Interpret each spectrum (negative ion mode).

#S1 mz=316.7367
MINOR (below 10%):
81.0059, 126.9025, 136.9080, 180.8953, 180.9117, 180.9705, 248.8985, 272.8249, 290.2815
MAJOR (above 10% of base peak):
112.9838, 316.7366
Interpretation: Reads as inorganic or metal-containing ion. Retention time: 0.9 min. Collision energy 25.

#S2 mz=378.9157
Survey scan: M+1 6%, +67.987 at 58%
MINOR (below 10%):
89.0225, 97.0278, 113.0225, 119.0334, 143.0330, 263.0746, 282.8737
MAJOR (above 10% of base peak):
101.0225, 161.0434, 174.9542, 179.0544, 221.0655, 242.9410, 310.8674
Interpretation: Reads as inorganic or metal-containing ion. This scan alone may not settle the call. Retention time: 0.9 min. Collision energy 25.

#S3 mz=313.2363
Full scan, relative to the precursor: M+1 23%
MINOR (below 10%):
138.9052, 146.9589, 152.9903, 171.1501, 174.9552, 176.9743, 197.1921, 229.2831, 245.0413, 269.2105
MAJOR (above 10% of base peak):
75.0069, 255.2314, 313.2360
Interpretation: Best ion formula, uncertain: C18H33O4-. This scan alone may not settle the call. Retention time: 0.9 min. Collision energy 25.

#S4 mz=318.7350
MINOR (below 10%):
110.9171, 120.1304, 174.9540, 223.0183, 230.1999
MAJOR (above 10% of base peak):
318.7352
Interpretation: Reads as inorganic or metal-containing ion. This scan alone may not settle the call. Retention time: 0.9 min. Collision energy 25.

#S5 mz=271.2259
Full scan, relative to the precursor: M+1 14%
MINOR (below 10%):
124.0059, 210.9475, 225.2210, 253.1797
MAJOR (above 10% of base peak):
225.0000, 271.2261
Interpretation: Best ion formula, uncertain: C16H31O3-. Retention time: 0.9 min. Collision energy 25.

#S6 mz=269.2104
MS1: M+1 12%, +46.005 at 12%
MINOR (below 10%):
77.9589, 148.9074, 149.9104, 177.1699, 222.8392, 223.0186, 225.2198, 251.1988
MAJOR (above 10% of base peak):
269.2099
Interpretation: Best ion formula, uncertain: C16H29O3-. Retention time: 0.9 min. Collision energy 25.

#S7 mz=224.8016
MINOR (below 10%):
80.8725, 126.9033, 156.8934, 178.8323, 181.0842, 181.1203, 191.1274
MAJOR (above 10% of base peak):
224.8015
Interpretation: Reads as inorganic or metal-containing ion. Retention time: 0.9 min. Collision energy 25.

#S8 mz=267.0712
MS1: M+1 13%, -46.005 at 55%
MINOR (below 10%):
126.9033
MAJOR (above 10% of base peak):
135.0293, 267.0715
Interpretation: Composition C10H11N4O5-; not identified further. This scan alone may not settle the call. Retention time: 0.9 min. Collision energy 25.

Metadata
Source: Mus musculus
MS platform: Thermo Q Exactive Plus Orbitrap
Sample metadata: treatment: normal diet; genotype: LBP overexpression knock-in (LBP KI/KI); time: 16 weeks; method: negative mode, reversed phase C18; material: liver; chromatography: Reversed phase; ACQUITY UPLC CSH C18 (100 x 2.1mm,1.7um)
Dataset: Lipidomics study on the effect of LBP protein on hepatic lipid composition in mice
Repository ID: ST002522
